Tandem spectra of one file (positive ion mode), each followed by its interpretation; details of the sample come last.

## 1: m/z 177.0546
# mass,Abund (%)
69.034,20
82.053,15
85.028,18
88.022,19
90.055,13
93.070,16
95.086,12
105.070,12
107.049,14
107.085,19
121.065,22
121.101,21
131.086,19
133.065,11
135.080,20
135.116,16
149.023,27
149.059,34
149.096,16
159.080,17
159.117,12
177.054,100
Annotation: Ion formula C10H9O3+; adduct and structure open. Eluted at 0.2 min.

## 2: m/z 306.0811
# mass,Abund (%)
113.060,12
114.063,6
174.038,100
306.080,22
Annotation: [M+Na]+ of C10H13N5O5; probably Guanosine, Nc1nc2c(ncn2C2OC(CO)C(O)C2O)c(=O)[nH]1 or a near isomer. Class: Purine nucleosides. Eluted at 0.4 min.
Possible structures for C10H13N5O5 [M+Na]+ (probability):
- Guanosine, Nc1nc2c(ncn2C2OC(CO)C(O)C2O)c(=O)[nH]1 0.38
- something else 0.62
Assigned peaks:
- 306.080 C10H13N5NaO5+ (precursor)
- 174.038 C5H5N5NaO+
- 113.060 C6H9O2+

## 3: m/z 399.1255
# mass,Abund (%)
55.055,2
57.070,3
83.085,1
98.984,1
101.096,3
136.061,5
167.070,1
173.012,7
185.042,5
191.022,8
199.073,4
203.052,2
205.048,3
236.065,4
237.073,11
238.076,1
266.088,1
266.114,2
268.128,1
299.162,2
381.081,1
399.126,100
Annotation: Likely formula C16H24O10 ([M+Na]+, ion C16H24NaO10+). Eluted at 0.5 min.
Possible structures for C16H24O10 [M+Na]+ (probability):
- loganic acid, CC1C(O)CC2C(C(=O)O)=COC(OC3OC(CO)C(O)C(O)C3O)C21 0.24
- COc1cc(C(CO)C(O)OC2OC(CO)C(O)C(O)C2O)ccc1O 0.03
- something else 0.73
Assigned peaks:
- 399.126 C16H24NaO10+ (precursor)
- 266.114 C14H18O5+•
- 237.073 C10H14NaO5+
- 236.065 C10H13NaO5+•
- 205.048 C9H10NaO4+
- 203.052 C6H12NaO6+
- 199.073 C11H12NaO2+
- 185.042 C6H10NaO5+
- 167.070 C9H11O3+
- 101.096 C6H13O+
- 83.085 C6H11+
- 57.070 C4H9+
- 55.055 C4H7+

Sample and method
Mass spectrometer: Q Exactive
Sample: method: C18 positive ESI Q Exactive Plus; run type: blank
Dataset: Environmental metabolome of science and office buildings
Tags: built environment
